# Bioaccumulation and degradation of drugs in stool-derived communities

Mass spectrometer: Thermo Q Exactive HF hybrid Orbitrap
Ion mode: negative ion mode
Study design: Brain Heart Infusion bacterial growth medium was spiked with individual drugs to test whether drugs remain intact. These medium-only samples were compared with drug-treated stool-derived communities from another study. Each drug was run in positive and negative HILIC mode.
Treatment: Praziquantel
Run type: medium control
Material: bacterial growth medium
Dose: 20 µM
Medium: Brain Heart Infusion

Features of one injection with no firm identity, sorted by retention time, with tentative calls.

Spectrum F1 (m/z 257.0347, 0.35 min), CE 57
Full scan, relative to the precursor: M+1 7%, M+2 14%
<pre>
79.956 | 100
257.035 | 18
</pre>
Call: Likely inorganic or metal-containing ion. Estimated probability 0.65.

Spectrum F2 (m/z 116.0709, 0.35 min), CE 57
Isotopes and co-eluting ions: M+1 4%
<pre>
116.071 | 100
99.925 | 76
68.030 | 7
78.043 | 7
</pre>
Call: Best ion formula, uncertain: C5H10NO2-.

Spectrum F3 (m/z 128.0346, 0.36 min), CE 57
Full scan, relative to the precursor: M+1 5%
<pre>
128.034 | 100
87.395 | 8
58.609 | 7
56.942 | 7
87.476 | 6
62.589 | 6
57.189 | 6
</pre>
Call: Composition C5H6NO3-; not identified further. This scan alone may not settle the call.

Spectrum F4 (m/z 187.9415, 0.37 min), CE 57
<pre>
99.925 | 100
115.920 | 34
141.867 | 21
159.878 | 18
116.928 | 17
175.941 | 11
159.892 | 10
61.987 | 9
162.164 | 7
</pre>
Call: Likely inorganic or metal-containing ion. Estimated probability 0.80.

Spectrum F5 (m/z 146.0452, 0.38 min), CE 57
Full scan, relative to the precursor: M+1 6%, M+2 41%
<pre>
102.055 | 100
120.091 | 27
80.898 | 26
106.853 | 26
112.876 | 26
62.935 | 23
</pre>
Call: Likely formula C5H9NO4 ([M-H]-, ion C5H8NO4-). Much of the strong signal is not assigned to this ion.

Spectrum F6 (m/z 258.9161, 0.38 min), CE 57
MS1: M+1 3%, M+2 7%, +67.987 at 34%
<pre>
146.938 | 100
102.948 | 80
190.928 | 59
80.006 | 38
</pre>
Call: Reads as iron adduct ion (FeC4H4O8Na-). Estimated probability 0.51.

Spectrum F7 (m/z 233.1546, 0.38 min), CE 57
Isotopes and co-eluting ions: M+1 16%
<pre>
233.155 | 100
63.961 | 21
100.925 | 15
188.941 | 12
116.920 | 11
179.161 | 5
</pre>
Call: Best ion formula, uncertain: C15H21O2-.

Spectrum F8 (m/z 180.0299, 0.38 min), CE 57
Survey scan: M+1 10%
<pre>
109.029 | 100 = C6H5O2- loss of C2HNO2
153.019 | 94 = C7H5O4- loss of HCN
180.029 | 42 = precursor
102.116 | 19
</pre>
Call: Likely formula C8H7NO4 ([M-H]-, ion C8H6NO4-). Estimated probability 0.72.
Structure candidates for C8H7NO4 [M-H]-, most likely first: 4-(nitrosomethyl)-1,3-benzodioxol-5-ol, O=NCc1c(O)ccc2c1OCO2 9%; 4,6-dihydroxy-3,4-dihydro-1,3-benzoxazin-2-one, O=C1NC(O)c2cc(O)ccc2O1 6%; O=C(C=NO)c1cc(O)ccc1O (in silico) 5%; not listed 80%
